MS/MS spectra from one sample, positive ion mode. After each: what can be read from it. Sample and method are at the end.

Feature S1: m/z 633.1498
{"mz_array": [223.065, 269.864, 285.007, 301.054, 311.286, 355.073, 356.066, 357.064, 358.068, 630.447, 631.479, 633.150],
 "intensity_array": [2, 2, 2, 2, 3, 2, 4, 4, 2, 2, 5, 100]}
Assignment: Reads as siloxane background ion. This scan alone may not settle the call. (p = 0.93). It comes off at 9.7 min.

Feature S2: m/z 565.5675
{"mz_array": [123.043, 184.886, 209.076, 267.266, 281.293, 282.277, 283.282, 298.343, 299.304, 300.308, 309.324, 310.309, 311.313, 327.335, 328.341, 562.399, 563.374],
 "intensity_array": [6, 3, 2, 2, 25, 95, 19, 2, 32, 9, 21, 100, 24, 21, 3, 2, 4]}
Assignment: Tentatively N-[2-(hexadecanoylamino)ethyl]octadecanamide, CCCCCCCCCCCCCCCCCC(=O)NCCNC(=O)CCCCCCCCCCCCCCC or a related isomer (C36H72N2O2, [M+H]+). Class: Fatty Acyls. (p = 0.52). It comes off at 10.1 min.
Structure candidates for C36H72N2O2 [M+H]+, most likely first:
- N-[2-(hexadecanoylamino)ethyl]octadecanamide, CCCCCCCCCCCCCCCCCC(=O)NCCNC(=O)CCCCCCCCCCCCCCC: 43%
- not listed: 57%
Assigned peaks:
- 123.043: C7H7O2+
- 281.293: C18H37N2+
- 282.277: C18H36NO+
- 299.304: C18H39N2O+
- 309.324: C20H41N2+
- 310.309: C20H40NO+
- 327.335: C20H43N2O+

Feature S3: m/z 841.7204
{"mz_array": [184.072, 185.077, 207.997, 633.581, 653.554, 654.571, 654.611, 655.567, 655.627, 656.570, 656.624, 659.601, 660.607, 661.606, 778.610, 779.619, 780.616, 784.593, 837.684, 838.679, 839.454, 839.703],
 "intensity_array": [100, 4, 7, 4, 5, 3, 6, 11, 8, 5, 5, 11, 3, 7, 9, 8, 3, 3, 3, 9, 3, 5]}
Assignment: Tentatively the lipid SM 44:2;O2 (C49H97N2O6P, [M+H]+). This scan alone may not settle the call. (p = 0.63). It comes off at 9.5 min.
Assigned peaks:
- 184.072: C5H15NO4P+

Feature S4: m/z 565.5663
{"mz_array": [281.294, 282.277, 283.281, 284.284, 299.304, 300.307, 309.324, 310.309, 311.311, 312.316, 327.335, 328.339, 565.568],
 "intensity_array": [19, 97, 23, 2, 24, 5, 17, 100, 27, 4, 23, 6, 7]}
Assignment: Tentatively N-[2-(hexadecanoylamino)ethyl]octadecanamide, CCCCCCCCCCCCCCCCCC(=O)NCCNC(=O)CCCCCCCCCCCCCCC or a related isomer (C36H72N2O2, [M+H]+). Class: Fatty Acyls. (p = 0.52). It comes off at 10.3 min.
Structure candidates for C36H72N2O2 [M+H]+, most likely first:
- N-[2-(hexadecanoylamino)ethyl]octadecanamide, CCCCCCCCCCCCCCCCCC(=O)NCCNC(=O)CCCCCCCCCCCCCCC: 43%
- not listed: 57%
Assigned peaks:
- 281.294: C18H37N2+
- 282.277: C18H36NO+
- 299.304: C18H39N2O+
- 309.324: C20H41N2+
- 310.309: C20H40NO+
- 327.335: C20H43N2O+
- 565.568: precursor

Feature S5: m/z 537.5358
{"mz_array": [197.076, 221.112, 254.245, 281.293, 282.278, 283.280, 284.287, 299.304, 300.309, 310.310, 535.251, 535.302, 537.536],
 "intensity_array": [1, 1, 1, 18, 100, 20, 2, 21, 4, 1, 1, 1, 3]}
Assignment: Tentatively N-[2-(hexadecanoylamino)ethyl]hexadecanamide, CCCCCCCCCCCCCCCC(=O)NCCNC(=O)CCCCCCCCCCCCCCC or a related isomer (C34H68N2O2, [M+H]+). Class: Fatty Acyls. (p = 0.68). It comes off at 12.2 min.
Structure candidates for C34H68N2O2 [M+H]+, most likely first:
- N-[2-(hexadecanoylamino)ethyl]hexadecanamide, CCCCCCCCCCCCCCCC(=O)NCCNC(=O)CCCCCCCCCCCCCCC: 68%
- not listed: 32%
Assigned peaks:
- 281.293: C18H37N2+
- 282.278: C18H36NO+
- 299.304: C18H39N2O+
- 537.536: precursor

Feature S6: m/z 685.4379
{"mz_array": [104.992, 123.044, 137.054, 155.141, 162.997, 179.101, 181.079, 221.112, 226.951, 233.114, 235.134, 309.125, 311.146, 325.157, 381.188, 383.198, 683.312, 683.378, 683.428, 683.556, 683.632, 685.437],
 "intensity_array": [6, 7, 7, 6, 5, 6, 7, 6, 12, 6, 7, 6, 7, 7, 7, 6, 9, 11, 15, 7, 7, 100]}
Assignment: Tentative composition C42H63NaO4P+. This ion alone may not settle the call. It comes off at 12.0 min.

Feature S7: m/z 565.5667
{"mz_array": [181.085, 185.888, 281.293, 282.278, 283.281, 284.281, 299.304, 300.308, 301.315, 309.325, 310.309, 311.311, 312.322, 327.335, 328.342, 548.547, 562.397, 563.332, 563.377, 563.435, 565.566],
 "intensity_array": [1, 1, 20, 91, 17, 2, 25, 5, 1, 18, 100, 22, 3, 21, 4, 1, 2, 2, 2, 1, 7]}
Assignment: Tentatively N-[2-(hexadecanoylamino)ethyl]octadecanamide, CCCCCCCCCCCCCCCCCC(=O)NCCNC(=O)CCCCCCCCCCCCCCC or a related isomer (C36H72N2O2, [M+H]+). Class: Fatty Acyls. (p = 0.52). It comes off at 10.2 min.
Structure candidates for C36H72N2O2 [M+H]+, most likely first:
- N-[2-(hexadecanoylamino)ethyl]octadecanamide, CCCCCCCCCCCCCCCCCC(=O)NCCNC(=O)CCCCCCCCCCCCCCC: 43%
- not listed: 57%
Assigned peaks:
- 281.293: C18H37N2+
- 282.278: C18H36NO+
- 299.304: C18H39N2O+
- 309.325: C20H41N2+
- 310.309: C20H40NO+
- 327.335: C20H43N2O+
- 565.566: precursor

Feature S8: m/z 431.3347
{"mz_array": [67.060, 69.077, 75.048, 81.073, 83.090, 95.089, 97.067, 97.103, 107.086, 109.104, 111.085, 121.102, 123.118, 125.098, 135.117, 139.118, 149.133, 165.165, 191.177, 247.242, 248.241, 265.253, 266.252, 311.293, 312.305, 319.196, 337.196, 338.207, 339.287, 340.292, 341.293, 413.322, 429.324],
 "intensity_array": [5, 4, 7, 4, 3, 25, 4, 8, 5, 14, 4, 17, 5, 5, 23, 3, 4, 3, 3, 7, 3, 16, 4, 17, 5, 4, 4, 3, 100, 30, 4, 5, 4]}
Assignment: Tentatively [2-(2,3-dihydroxypropoxy)-3-hydroxypropyl] octadec-9-enoate, CCCCCCCCC=CCCCCCCCC(=O)OCC(CO)OCC(O)CO or a related isomer (C24H46O6, [M+H]+). Class: Glycerolipids. (p = 0.52). It comes off at 8.4 min.
Structure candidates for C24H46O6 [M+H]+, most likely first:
- Diglyceryl monooleate, CCCCCCCCC=CCCCCCCCC(=O)OCC(O)COCC(O)CO: 18%
- [2-(2,3-dihydroxypropoxy)-3-hydroxypropyl] octadec-9-enoate, CCCCCCCCC=CCCCCCCCC(=O)OCC(CO)OCC(O)CO: 15%
- CCCCCCCCC=CCCCCCCCC(=O)OC(CO)COCC(O)CO: 10%
- not listed: 57%
Assigned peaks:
- 97.103: C7H13+
- 107.086: C8H11+
- 121.102: C9H13+
- 123.118: C9H15+
- 125.098: C8H13O+
- 135.117: C10H15+
- 265.253: C18H33O+
- 311.293: C20H39O2+
- 339.287: C21H39O3+
- 413.322: C24H45O5+

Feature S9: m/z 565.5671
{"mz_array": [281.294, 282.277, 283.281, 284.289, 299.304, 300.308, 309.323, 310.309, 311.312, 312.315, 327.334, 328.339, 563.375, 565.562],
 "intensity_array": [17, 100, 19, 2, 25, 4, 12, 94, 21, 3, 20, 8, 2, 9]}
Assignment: Tentatively N-[2-(hexadecanoylamino)ethyl]octadecanamide, CCCCCCCCCCCCCCCCCC(=O)NCCNC(=O)CCCCCCCCCCCCCCC or a related isomer (C36H72N2O2, [M+H]+). Class: Fatty Acyls. (p = 0.52). It comes off at 10.2 min.
Structure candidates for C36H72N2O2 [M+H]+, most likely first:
- N-[2-(hexadecanoylamino)ethyl]octadecanamide, CCCCCCCCCCCCCCCCCC(=O)NCCNC(=O)CCCCCCCCCCCCCCC: 43%
- not listed: 57%
Assigned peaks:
- 281.294: C18H37N2+
- 282.277: C18H36NO+
- 299.304: C18H39N2O+
- 309.323: C20H41N2+
- 310.309: C20H40NO+
- 327.334: C20H43N2O+
- 565.562: precursor

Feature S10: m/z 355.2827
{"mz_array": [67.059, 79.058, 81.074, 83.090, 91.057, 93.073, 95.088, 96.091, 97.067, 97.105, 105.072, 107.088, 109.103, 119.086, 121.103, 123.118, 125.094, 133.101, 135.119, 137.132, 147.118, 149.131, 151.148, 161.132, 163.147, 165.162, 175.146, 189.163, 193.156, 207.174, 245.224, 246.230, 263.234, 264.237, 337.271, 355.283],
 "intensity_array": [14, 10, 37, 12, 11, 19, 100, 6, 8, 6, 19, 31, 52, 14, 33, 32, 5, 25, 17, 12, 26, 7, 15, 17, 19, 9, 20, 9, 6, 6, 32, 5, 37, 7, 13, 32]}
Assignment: Composition C21H39O4+; not identified further. Much of the strong signal is not assigned to this ion. It comes off at 8.3 min.

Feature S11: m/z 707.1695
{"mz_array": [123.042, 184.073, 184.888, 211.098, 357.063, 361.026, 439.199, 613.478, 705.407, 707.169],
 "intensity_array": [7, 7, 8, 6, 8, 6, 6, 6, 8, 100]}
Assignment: Reads as siloxane background ion. This scan alone may not settle the call. (p = 0.93). It comes off at 10.2 min.

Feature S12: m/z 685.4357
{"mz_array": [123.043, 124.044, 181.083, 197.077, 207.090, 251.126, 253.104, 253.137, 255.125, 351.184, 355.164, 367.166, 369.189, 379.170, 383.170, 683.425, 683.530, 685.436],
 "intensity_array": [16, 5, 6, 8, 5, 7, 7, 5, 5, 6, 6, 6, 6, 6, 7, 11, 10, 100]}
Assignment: Tentative composition C42H63NaO4P+. This ion alone may not settle the call. It comes off at 12.0 min.

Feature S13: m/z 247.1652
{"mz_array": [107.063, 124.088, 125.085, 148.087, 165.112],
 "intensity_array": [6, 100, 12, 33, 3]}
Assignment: Tentative composition C12H19N6+. (p = 0.74). It comes off at 13.3 min.
Assigned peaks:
- 124.088: C6H10N3+
- 148.087: C8H10N3+

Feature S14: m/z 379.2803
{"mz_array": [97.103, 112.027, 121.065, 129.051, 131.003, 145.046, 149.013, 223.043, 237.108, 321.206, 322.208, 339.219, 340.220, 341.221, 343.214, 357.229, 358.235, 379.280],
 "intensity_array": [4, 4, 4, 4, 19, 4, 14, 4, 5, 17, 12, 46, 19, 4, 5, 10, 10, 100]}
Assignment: Composition C21H40NaO4+; not identified further. This ion alone may not settle the call. Much of the strong signal is not assigned to this ion. It comes off at 8.7 min.

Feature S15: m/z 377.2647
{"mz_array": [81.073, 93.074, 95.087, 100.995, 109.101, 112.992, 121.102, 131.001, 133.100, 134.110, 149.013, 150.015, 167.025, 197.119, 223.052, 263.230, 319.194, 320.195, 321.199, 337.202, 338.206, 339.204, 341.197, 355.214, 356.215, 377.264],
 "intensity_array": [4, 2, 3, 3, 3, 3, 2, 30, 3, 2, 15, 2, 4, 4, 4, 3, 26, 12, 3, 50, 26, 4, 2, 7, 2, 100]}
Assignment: Composition C21H38NaO4+; not identified further. This ion alone may not settle the call. Much of the strong signal is not assigned to this ion. It comes off at 8.3 min.

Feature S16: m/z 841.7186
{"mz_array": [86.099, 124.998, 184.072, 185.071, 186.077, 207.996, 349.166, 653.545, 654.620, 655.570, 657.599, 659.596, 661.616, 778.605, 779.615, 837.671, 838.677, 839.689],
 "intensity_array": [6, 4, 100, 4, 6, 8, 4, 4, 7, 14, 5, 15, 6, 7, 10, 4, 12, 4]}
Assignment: Likely the lipid SM 44:2;O2 (C49H97N2O6P, [M+H]+). (p = 0.76). It comes off at 9.8 min.
Assigned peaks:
- 124.998: C4HN2O3+
- 184.072: C5H15NO4P+

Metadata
Source given for the study: food metagenome
Acquired on: maXis
Study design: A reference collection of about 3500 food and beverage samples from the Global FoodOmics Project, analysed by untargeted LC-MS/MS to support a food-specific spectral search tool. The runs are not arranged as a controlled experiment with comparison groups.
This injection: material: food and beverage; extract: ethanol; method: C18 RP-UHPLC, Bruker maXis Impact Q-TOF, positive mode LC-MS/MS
Title: Global Foodomics dataset 3500
